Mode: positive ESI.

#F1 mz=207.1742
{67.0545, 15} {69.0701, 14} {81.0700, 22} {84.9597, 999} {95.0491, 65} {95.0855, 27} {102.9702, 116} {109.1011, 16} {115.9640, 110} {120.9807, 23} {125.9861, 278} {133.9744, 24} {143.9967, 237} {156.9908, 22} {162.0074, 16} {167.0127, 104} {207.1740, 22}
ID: Best ion formula, uncertain: C14H23O+. This scan alone may not settle the call. Much of the strong signal is not assigned to this ion. tR 6.7 min.

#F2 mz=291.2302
{50.9580, 21} {57.0703, 22} [C4H9+] {67.0546, 104} [C5H7+] {69.0703, 30} [C5H9+] {79.0545, 33} [C6H7+] {81.0700, 129} [C6H9+] {84.9599, 39} {87.8953, 30} {93.0698, 57} [C7H9+] {95.0856, 166} [C7H11+] {107.0853, 34} [C8H11+] {109.1011, 62} [C8H13+] {119.0855, 30} [C9H11+] {121.1011, 64} [C9H13+] {123.1169, 51} [C9H15+] {133.1005, 32} [C10H13+] {135.1169, 113} [C10H15+] {185.0486, 57} {208.0628, 30} {221.1895, 30} [C15H25O+ (loss of C2H7NaO)] {227.0957, 170} {245.1056, 33} {249.1849, 44} {250.1126, 45} {269.0579, 109} {291.2291, 999} [C17H32NaO2+ precursor]
ID: Best ion formula, uncertain: C17H32NaO2+. Estimated probability 0.54. tR 6.7 min.

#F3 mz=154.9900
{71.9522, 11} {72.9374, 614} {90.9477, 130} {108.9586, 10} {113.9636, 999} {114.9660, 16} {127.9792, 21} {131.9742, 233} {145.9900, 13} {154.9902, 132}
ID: Likely inorganic or metal-containing ion. Estimated probability 0.80. tR 6.8 min.

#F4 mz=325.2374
{55.0548, 91} [C4H7+] {57.0703, 108} [C4H9+] {67.0545, 100} [C5H7+] {69.0701, 121} [C5H9+] {71.0857, 70} [C5H11+] {74.9311, 135} {79.0544, 86} [C6H7+] {81.0699, 236} [C6H9+] {83.0855, 128} [C6H11+] {91.0543, 101} [C7H7+] {93.0697, 66} [C7H9+] {95.0492, 141} [C6H7O+] {95.0853, 473} [C7H11+] {97.1010, 71} [C7H13+] {107.0856, 69} [C8H11+] {109.0644, 64} [C7H9O+] {109.1009, 250} [C8H13+] {111.0438, 118} [C6H7O2+] {119.0854, 77} [C9H11+] {121.1004, 114} [C9H13+] {125.0956, 74} [C8H13O+] {133.1008, 102} [C10H13+] {137.0962, 105} [C9H13O+] {149.0963, 110} [C10H13O+] {151.1122, 140} [C10H15O+] {155.1062, 244} [C9H15O2+] {163.1121, 134} [C11H15O+] {171.0137, 106} {177.1273, 141} [C12H17O+] {223.1325, 265} [C13H19O3+] {238.8216, 99} {275.1992, 418} {279.8477, 85} {292.2263, 121} {293.2092, 999} {307.2241, 66}
ID: Ion formula C19H33O4+; adduct and structure open. Estimated probability 1.00. tR 6.7 min.

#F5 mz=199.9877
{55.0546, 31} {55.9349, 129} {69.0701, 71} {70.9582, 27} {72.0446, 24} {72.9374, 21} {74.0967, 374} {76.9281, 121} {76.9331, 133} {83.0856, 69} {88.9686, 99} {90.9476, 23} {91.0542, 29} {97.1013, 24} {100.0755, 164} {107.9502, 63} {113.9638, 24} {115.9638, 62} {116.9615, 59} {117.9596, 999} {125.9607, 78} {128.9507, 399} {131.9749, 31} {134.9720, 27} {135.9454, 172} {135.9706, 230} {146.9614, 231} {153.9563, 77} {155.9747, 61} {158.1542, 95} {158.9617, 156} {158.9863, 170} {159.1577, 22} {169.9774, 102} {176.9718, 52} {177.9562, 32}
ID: Likely inorganic or metal-containing ion. Estimated probability 0.80. tR 6.8 min.

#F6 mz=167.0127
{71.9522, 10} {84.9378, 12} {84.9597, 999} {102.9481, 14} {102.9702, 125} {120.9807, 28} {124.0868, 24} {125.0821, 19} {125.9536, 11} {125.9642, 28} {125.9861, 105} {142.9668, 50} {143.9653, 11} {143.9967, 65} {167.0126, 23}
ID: Likely inorganic or metal-containing ion. Estimated probability 0.80. tR 6.8 min.

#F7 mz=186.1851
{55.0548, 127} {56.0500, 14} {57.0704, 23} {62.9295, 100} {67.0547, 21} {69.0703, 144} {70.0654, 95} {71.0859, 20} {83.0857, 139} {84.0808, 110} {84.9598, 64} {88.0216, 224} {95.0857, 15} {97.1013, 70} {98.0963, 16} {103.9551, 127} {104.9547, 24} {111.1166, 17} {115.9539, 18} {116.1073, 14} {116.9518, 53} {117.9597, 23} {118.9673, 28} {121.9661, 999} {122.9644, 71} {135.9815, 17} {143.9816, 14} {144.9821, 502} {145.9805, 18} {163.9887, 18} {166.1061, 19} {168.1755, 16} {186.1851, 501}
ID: Ion formula C11H24NO+; adduct and structure open. Possibly formed in the source. Much of the strong signal is not assigned to this ion. tR 6.7 min.

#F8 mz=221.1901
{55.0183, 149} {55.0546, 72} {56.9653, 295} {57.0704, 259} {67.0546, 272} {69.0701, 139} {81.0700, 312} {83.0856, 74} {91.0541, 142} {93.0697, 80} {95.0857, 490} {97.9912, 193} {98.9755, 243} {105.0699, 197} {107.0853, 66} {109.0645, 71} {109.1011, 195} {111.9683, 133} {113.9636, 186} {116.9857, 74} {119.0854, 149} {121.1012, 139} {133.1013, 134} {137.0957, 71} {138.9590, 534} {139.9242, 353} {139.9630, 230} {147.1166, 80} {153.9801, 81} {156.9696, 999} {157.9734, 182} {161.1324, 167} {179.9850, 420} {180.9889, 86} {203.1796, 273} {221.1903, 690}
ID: Likely formula C15H24O ([M+H]+, ion C15H25O+). Much of the strong signal is not assigned to this ion. tR 6.8 min.

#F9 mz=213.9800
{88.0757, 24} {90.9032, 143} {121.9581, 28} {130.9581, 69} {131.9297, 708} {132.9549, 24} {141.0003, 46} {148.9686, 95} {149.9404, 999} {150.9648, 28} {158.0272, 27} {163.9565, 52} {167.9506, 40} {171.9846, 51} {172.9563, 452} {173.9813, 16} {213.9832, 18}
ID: Likely inorganic or metal-containing ion. Estimated probability 0.80. tR 6.7 min.

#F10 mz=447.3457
{105.9272, 273} {119.0854, 286} [C9H11+] {203.8137, 274} {255.2108, 617} [C19H27+] {273.2218, 999} [C19H29O+] {276.3242, 273} {311.3688, 329} {331.2445, 359}
ID: Best ion formula, uncertain: C28H47O4+. Estimated probability 0.83. tR 6.8 min.
Ranked candidates for C28H46O4 [M+H]+: 6% CCCCCCOC(=O)OC1CCC2C3CCC4=CC(OCC)CCC4(C)C3CCC12C | 5% CC(=O)OC1CCC2(C)C(CCC3C2CCC2(C)C3CC3OC(CCC(C)O)C(C)C32)C1 | 3% COCC1C2C(CC3C4CCC5(O)CCCCC5(C)C4CCC32C)OC12CCC(C)CO2 | 86% something else

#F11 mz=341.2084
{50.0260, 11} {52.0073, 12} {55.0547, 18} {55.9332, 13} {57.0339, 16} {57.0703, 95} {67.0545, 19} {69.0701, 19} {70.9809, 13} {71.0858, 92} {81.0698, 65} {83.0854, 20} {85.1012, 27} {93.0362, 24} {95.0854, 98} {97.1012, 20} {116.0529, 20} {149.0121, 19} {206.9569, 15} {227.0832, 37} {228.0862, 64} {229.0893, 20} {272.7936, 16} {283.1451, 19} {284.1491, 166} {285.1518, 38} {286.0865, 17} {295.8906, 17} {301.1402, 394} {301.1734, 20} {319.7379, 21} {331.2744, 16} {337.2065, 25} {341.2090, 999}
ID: Best ion formula, uncertain: C20H30NaO3+. This spectrum alone may not be enough to confirm it. tR 6.8 min.

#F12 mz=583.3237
{55.0547, 16} {57.0340, 14} {57.0703, 182} [C4H9+] {59.0495, 11} {67.0545, 51} [C5H7+] {69.0702, 40} {71.0857, 162} [C5H11+] {81.0336, 43} [C5H5O+] {81.0700, 97} [C6H9+] {83.0857, 93} [C6H11+] {85.1012, 104} [C6H13+] {89.0598, 35} {95.0855, 169} [C7H11+] {97.1012, 86} [C7H13+] {98.9841, 330} [H4O4P+] {109.0284, 41} [C6H5O2+] {109.1010, 103} [C8H13+] {111.1166, 33} {123.1166, 71} [C9H15+] {155.0103, 999} [C3H8O5P+] {243.0260, 12} {267.2682, 46} [C18H35O+] {317.0623, 60} [C9H18O10P+] {341.3049, 598} [C21H41O3+] {342.3073, 66} {421.2704, 18} {429.3224, 29} {565.3130, 12}
ID: Likely the lipid LPI 18:0 (C27H53O12P, [M+H-H2O]+). Estimated probability 0.85. tR 6.8 min.

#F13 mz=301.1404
{55.0546, 130} [C4H7+] {57.0703, 128} [C4H9+] {67.0546, 131} [C5H7+] {69.0701, 752} [C5H9+] {71.0857, 126} [C5H11+] {79.0545, 136} [C6H7+] {81.0700, 154} [C6H9+] {84.9598, 49} {91.0544, 113} [C7H7+] {93.0698, 191} [C7H9+] {95.0854, 180} [C7H11+] {105.0698, 170} [C8H9+] {107.0490, 142} [C7H7O+] {107.0855, 57} [C8H11+] {117.0698, 73} [C9H9+] {119.0854, 115} [C9H11+] {121.1011, 131} [C9H13+] {131.0855, 56} [C10H11+] {133.1011, 115} [C10H13+] {135.1170, 52} [C10H15+] {139.1117, 270} [C9H15O+] {143.0856, 62} [C11H11+] {145.1011, 153} [C11H13+] {147.0806, 317} [C10H11O+] {157.1009, 56} [C12H13+] {161.0962, 167} [C11H13O+] {163.1117, 262} [C11H15O+] {171.1169, 111} [C13H15+] {175.1482, 63} [C13H19+] {191.1429, 121} [C13H19O+] {199.1120, 57} [C14H15O+] {199.1470, 53} {217.1592, 309} [C15H21O+ (loss of CHNaO3)] {241.1946, 59} {283.2053, 123} {301.1409, 999} [C16H22NaO4+ precursor]
ID: Best ion formula, uncertain: C16H22NaO4+. This scan alone may not settle the call. Estimated probability 0.76. tR 6.8 min.

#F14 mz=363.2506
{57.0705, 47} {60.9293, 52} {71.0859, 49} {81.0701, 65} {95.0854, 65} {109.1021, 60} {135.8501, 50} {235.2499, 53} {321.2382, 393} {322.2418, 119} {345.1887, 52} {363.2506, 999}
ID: Best ion formula, uncertain: C20H36NaO4+. This scan alone may not settle the call. tR 6.7 min.

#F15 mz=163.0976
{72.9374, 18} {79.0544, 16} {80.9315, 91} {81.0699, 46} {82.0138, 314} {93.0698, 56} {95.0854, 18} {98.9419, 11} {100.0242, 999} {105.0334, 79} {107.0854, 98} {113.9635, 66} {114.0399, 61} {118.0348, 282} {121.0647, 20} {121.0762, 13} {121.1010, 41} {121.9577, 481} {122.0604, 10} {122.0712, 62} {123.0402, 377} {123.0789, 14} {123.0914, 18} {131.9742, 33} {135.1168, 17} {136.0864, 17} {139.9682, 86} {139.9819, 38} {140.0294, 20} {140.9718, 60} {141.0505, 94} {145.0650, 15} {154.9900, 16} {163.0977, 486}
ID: Best ion formula, uncertain: C8H11N4+. This spectrum alone may not be enough to confirm it. Much of the strong signal is not assigned to this ion. tR 6.8 min.

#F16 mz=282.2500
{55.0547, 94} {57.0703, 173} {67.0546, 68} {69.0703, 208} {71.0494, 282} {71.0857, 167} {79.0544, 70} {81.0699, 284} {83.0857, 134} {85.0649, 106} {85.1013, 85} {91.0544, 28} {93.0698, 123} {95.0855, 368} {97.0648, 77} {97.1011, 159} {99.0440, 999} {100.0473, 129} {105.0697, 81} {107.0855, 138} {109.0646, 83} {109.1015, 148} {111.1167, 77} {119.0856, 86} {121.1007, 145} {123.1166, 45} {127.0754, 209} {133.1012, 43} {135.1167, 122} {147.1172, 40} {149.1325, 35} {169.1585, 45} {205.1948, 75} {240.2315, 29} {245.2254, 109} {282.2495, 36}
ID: Small ions: 85.1013 C6H13+, 81.0699 C6H9+, 79.0544 C6H7+, 71.0857 C5H11+, 71.0494 C4H7O+, 69.0703 C5H9+, 67.0546 C5H7+, 57.0703 C4H9+, 55.0547 C4H7+. Formula: undetermined. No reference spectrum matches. tR 6.7 min.

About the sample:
Sample origin: Mus musculus
MS platform: Q Exactive
Preparation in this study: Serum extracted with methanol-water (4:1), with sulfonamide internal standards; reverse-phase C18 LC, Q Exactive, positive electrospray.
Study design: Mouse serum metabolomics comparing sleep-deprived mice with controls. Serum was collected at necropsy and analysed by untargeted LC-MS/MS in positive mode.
Strain: C57BL/6N
Material: serum
Treatment: sleep deprivation
Method: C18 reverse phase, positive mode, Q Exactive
Extract: methanol-water (4:1)
Study: ONR Primary - plasma
Accession: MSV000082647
